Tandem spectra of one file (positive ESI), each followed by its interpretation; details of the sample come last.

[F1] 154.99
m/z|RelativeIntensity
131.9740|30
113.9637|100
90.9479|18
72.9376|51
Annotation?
Reads as inorganic or metal-containing ion. RT 5.0 min.

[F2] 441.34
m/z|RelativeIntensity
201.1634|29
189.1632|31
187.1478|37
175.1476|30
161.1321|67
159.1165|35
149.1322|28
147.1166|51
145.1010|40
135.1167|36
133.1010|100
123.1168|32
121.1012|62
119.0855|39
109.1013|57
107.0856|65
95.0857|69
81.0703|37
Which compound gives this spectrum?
Fragments with one fitting formula: 119.0855 C9H11+, 109.1013 C8H13+, 107.0856 C8H11+, 95.0857 C7H11+, 81.0703 C6H9+. RT 5.0 min.

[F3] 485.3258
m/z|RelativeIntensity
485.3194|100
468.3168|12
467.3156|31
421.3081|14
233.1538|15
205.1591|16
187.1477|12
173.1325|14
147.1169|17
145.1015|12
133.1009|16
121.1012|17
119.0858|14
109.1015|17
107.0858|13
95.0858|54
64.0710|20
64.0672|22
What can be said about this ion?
Fragments with one fitting formula: 173.1325 C13H17+, 119.0858 C9H11+, 109.1015 C8H13+, 107.0858 C8H11+, 95.0858 C7H11+. RT 4.9 min.

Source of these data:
Source: Euphorbiaceae
MS platform: Q-Exactive Plus
Study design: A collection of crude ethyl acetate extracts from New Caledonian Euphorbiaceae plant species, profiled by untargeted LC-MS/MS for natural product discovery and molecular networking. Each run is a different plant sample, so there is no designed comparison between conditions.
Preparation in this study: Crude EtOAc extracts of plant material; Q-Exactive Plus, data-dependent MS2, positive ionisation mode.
Material: plant crude extract
Setting: New Caledonia
Extract: ethyl acetate
Method: Q-Exactive Plus, ddMS2, positive mode
Dataset: New Caledonian Euphorbiaceae part1
Tags: euphorbiaceae, new-caledonia
